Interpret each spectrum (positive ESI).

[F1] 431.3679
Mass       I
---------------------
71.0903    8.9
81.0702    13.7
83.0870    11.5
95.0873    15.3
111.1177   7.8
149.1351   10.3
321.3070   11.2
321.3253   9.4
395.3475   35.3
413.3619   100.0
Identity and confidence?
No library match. No formula scored well. Precursor loses 2 H2O to 395.3475. By mass alone: 111.1177 C8H15+, 81.0702 C6H9+. tR 8.6 min.

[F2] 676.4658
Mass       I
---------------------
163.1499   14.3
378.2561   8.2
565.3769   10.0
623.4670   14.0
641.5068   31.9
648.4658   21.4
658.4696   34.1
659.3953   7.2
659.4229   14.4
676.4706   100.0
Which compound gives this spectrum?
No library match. No formula scored well. tR 8.6 min.

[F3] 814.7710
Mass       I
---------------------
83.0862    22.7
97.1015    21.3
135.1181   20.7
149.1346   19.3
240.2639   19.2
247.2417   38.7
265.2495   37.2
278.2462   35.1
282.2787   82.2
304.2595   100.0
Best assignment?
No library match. No formula scored well. By mass alone: 135.1181 C10H15+, 97.1015 C7H13+, 83.0862 C6H11+. tR 8.8 min.

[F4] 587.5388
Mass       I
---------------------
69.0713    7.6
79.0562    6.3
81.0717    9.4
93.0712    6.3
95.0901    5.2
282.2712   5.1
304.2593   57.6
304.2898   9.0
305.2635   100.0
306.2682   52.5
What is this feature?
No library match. No formula scored well. By mass alone: 93.0712 C7H9+, 69.0713 C5H9+. tR 8.8 min.

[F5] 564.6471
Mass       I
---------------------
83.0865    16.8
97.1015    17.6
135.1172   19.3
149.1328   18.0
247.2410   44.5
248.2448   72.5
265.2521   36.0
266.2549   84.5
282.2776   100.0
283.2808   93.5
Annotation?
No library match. No formula scored well. By mass alone: 149.1328 C11H17+, 135.1172 C10H15+, 97.1015 C7H13+, 83.0865 C6H11+. tR 8.8 min.

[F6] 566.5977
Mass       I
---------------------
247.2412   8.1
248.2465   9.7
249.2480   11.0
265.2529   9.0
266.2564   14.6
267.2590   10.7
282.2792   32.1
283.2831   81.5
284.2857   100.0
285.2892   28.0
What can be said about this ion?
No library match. No formula scored well. tR 8.8 min.

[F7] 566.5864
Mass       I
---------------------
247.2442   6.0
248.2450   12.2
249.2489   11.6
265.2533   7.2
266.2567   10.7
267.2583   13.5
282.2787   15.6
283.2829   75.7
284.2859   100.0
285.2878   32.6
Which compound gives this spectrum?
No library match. No formula scored well. tR 8.9 min.

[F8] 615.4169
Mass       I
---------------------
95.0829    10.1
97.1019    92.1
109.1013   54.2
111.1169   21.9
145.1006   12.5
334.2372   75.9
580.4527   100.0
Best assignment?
Ion formula probably C32H64KO8+. This ion alone may not settle the call. tR 8.9 min.
Assigned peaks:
- 145.1006 C11H13+
- 111.1169 C8H15+
- 109.1013 C8H13+
- 97.1019 C7H13+

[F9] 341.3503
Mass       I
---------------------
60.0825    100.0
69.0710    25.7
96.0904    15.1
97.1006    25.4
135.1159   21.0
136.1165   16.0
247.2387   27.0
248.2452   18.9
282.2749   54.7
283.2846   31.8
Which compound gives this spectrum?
Composition C21H45N2O+; not identified further. This scan alone may not settle the call. Some main peaks are unassigned, so the spectrum may be mixed. tR 8.9 min.

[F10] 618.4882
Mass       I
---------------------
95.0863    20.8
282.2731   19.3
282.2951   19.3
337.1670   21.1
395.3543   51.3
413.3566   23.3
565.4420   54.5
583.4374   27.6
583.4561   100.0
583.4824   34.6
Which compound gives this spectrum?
Ion formula probably C34H68NO8+. This ion alone may not settle the call. tR 9.0 min.
Assigned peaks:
- 583.4561 C34H63O7+ (loss of H2O + NH3)
- 565.4420 C34H61O6+ (loss of 2 H2O + NH3)
- 395.3543 C25H47O3+
- 95.0863 C7H11+

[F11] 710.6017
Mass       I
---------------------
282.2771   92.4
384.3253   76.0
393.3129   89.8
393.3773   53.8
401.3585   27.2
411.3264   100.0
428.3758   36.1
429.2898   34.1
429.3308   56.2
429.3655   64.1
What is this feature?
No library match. No formula scored well. tR 9.0 min.

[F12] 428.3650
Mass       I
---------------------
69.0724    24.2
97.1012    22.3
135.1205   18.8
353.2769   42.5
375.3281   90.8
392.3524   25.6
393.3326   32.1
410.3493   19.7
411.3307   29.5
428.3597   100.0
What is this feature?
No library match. No formula scored well. By mass alone: 97.1012 C7H13+. tR 9.0 min.

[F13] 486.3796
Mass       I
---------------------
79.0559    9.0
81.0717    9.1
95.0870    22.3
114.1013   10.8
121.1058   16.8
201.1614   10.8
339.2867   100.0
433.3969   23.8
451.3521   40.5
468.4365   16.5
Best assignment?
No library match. No formula scored well. By mass alone: 114.1013 C5H12N3+, 95.0870 C7H11+. tR 9.0 min.

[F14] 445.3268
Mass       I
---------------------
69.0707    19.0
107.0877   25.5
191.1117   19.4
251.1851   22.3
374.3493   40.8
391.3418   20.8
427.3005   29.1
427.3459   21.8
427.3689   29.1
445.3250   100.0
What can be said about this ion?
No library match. No formula scored well. By mass alone: 69.0707 C5H9+. tR 9.1 min.

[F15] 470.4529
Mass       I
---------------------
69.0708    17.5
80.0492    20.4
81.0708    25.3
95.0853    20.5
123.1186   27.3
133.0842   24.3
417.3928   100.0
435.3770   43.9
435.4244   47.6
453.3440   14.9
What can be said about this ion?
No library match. No formula scored well. By mass alone: 81.0708 C6H9+, 69.0708 C5H9+. tR 9.1 min.

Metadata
Source given for the study: unidentified soil organisms
MS platform: TripleTOF 5600
Run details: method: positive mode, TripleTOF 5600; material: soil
Project: Nitrogen deposition soil samples
Keywords: untargeted soil metabolomics
MassIVE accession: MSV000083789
